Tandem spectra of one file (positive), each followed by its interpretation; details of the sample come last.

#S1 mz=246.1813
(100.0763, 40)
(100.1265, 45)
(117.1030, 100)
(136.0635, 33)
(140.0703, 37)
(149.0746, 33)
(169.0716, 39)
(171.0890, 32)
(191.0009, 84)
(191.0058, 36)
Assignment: No confident match or formula. Retention 11.3 min. Collision energy 15.

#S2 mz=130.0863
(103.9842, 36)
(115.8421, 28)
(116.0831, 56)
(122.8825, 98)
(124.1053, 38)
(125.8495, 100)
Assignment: Best ion formula, uncertain: C6H12NO2+. A better scan would help confirm this. Much of the strong signal is not assigned to this ion. Retention 11.7 min. Collision energy 15.

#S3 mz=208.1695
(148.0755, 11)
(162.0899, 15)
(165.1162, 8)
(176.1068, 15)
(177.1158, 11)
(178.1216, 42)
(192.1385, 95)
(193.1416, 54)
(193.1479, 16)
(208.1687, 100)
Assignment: Best ion formula, uncertain: C13H22NO+. A better scan would help confirm this. Retention 11.3 min. Collision energy 15.

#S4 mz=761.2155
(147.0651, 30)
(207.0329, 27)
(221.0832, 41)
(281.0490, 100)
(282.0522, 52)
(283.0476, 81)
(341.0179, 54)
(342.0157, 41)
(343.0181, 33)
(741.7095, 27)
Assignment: Likely siloxane background ion. A better scan would help confirm this. The spectrum may be mixed. Retention 11.6 min. Collision energy 15.

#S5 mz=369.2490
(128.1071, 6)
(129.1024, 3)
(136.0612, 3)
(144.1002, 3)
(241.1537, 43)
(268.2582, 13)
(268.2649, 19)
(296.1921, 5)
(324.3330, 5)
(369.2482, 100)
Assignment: Small ions: 129.1024 C6H13N2O+, 128.1071 C7H14NO+. Retention 11.2 min. Collision energy 15.

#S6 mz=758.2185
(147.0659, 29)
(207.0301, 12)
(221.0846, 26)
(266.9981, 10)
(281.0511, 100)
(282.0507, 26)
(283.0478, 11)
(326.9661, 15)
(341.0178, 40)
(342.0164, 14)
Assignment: Likely siloxane background ion. Retention 11.4 min. Collision energy 15.

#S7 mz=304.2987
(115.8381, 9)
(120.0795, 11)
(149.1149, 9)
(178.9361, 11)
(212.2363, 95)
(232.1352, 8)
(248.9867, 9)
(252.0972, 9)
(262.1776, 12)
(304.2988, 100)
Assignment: Best ion formula, uncertain: C21H38N+. Retention 11.5 min. Collision energy 15.

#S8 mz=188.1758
(100.0758, 100) C5H10NO+ (C4H12N2 lost)
(105.0433, 7)
(109.0774, 6)
(112.1113, 5) C7H14N+ (C2H8N2O lost)
(121.0774, 5)
(128.1096, 12)
(143.1180, 7) C7H15N2O+ (C2H7N lost)
(160.0879, 7)
(162.0882, 7)
(176.1046, 5)
Assignment: Best ion formula, uncertain: C9H22N3O+. Retention 11.1 min. Collision energy 15.

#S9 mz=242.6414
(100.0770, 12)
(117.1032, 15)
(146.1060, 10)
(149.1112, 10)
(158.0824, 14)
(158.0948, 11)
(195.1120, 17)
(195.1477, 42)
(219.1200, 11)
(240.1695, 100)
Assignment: No annotation. Retention 11.6 min. Collision energy 15.

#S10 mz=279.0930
(128.0623, 6)
(133.0196, 5)
(154.0796, 5)
(171.0354, 13)
(173.0515, 19)
(183.0360, 6)
(201.0459, 100) C12H10OP+ (C6H6 lost)
(202.0493, 11)
(279.0927, 29) C18H16OP+ precursor
Assignment: [M+H]+ of C18H15OP; best candidate, uncertain: Triphenylphosphine oxide, O=P(c1ccccc1)(c1ccccc1)c1ccccc1. Class: Benzene and substituted derivatives. The spectrum may be mixed. Retention 11.3 min. Collision energy 15.
Possible structures for C18H15OP [M+H]+ (probability): Triphenylphosphine oxide, O=P(c1ccccc1)(c1ccccc1)c1ccccc1 69% | other 31%

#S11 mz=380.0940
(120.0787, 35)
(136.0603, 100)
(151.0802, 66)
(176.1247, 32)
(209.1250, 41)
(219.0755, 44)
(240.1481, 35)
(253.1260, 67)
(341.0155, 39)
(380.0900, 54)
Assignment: Unassigned. Retention 11.7 min. Collision energy 15.

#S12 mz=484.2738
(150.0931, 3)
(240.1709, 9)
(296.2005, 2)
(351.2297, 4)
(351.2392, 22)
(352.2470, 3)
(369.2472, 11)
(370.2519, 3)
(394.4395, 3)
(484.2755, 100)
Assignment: No annotation. Retention 11.7 min. Collision energy 15.

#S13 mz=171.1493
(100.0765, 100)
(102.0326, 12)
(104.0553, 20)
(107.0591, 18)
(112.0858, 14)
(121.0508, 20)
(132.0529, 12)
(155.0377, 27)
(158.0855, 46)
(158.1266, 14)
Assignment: Unknown. Retention 11.1 min. Collision energy 15.

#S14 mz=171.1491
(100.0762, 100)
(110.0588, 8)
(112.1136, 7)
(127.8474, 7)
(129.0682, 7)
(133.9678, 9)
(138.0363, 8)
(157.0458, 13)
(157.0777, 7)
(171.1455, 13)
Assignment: Small ions: 100.0762 C5H10NO+. Retention 11.6 min. Collision energy 15.

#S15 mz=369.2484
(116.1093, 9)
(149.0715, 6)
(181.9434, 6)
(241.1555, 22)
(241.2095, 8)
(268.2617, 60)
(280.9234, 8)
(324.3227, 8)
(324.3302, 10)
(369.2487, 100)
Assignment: No confident match or formula. Retention 11.5 min. Collision energy 15.

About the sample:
Mass spectrometer: Waters SYNAPT G2-S
